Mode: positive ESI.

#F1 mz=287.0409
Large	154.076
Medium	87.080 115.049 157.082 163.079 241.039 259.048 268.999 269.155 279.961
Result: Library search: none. No formula scored well. Losses from the precursor: CO to 259.048. Fragments with one fitting formula: 115.049 C4H7N2O2+. tR 1.0 min.

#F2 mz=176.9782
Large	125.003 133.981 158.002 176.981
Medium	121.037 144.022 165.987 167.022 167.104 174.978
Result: Likely inorganic or metal-containing ion. This scan alone may not settle the call. Confidence 0.52. tR 1.2 min.

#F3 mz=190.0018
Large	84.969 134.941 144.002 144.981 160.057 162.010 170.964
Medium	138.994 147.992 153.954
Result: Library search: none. No formula scored well. Losses from the precursor: C2H2O to 147.992, CH3NO to 144.981. tR 1.9 min.

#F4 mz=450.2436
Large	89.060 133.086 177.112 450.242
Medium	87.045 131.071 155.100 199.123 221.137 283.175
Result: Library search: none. No formula scored well. Fragments with one fitting formula: 89.060 C4H9O2+, 87.045 C4H7O2+. tR 3.3 min.

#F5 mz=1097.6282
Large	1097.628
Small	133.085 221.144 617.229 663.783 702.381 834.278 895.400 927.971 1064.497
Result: Tentative composition C46H97O28+. Another ion of the same compound would help confirm this. tR 3.5 min.

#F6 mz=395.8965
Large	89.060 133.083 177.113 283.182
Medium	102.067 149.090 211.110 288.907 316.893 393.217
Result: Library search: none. No formula scored well. Fragments with one fitting formula: 149.090 C5H13N2O3+, 89.060 C4H9O2+. tR 3.6 min.

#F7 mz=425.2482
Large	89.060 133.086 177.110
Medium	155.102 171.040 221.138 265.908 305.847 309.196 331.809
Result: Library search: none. No formula scored well. Fragments with one fitting formula: 89.060 C4H9O2+. tR 3.7 min.

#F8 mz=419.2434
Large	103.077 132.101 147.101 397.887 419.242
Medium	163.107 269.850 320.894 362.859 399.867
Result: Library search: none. No formula scored well. Fragments with one fitting formula: 103.077 C5H11O2+. tR 4.2 min.

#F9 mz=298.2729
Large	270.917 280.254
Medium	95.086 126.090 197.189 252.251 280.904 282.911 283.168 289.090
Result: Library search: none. No formula scored well. tR 4.8 min.

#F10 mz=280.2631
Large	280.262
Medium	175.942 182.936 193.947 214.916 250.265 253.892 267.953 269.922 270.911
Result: Tentative composition C18H34NO+. This scan alone may not settle the call. tR 4.8 min.

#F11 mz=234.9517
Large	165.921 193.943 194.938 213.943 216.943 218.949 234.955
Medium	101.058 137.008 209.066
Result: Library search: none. No formula scored well. Losses from the precursor: H2O to 216.943. tR 5.0 min.

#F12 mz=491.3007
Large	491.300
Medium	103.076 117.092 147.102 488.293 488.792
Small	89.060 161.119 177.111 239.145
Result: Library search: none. No formula scored well. Fragments with one fitting formula: 89.060 C4H9O2+. tR 5.1 min.

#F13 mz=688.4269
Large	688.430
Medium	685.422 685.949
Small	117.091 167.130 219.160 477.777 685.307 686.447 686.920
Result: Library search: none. No formula scored well. tR 5.7 min.

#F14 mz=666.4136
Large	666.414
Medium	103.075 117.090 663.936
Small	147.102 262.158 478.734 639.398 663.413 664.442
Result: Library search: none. No formula scored well. Losses from the precursor: HCN to 639.398. tR 5.7 min.

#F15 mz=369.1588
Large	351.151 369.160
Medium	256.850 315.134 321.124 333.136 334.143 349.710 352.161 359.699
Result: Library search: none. Tentative formulas, best first: C16H25N4O4S+ (score 0.13, explains 68%). Losses from the precursor: 2 H2O to 333.136. tR 5.7 min.

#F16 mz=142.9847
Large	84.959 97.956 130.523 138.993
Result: Likely inorganic or metal-containing ion. Confidence 0.80. tR 5.9 min.

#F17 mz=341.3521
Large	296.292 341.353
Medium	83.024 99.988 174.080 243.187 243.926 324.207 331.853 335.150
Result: The ion is C21H45N2O+. This scan alone may not settle the call. tR 6.0 min.

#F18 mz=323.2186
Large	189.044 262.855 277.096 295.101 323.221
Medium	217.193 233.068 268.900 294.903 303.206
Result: Tentative composition C17H32NaO4+. Another ion of the same compound would help confirm this. Some main peaks are unassigned, so the spectrum may be mixed. tR 6.1 min.

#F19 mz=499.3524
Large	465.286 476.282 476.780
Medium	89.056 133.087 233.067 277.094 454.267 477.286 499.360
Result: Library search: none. No formula scored well. tR 6.5 min.

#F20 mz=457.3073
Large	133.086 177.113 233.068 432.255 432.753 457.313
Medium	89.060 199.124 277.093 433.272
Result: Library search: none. No formula scored well. Fragments with one fitting formula: 89.060 C4H9O2+. tR 6.5 min.

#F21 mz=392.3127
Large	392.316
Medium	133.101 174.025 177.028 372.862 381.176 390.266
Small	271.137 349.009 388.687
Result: The ion is C22H43NNaO3+. Another ion of the same compound would help confirm this. tR 6.8 min.

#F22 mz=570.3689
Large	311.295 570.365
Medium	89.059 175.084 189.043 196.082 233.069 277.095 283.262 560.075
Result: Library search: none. No formula scored well. Fragments with one fitting formula: 89.059 C4H9O2+. tR 7.1 min.

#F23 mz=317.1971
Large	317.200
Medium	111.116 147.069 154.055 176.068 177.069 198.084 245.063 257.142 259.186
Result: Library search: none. No formula scored well. Fragments with one fitting formula: 111.116 C8H15+. tR 7.3 min.

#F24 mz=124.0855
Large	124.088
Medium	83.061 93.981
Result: The ion is C6H10N3+. This scan alone may not settle the call. tR 7.5 min.

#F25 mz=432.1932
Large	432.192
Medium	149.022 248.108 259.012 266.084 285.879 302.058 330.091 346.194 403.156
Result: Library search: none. Tentative formulas, best first: C25H26N3O4+ (score 0.11, explains 64%). Losses from the precursor: C3H2O3 to 346.194. tR 7.5 min.

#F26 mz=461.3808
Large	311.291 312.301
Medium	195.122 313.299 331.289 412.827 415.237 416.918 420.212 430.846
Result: Tentative composition C26H53O6+. This scan alone may not settle the call. Some main peaks are unassigned, so the spectrum may be mixed. tR 8.2 min.

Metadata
Organism or sample type: Homo sapiens
Acquired on: maXis
Study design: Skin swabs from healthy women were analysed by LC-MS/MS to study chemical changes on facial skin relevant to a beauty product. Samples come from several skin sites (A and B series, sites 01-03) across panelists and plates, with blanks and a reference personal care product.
Material: facial skin swab
Clinical group: healthy
Extract: ethanol-water 1:1
Method: C18 reverse phase, ESI positive, maXis
Title: Shiseido skin samples
MassIVE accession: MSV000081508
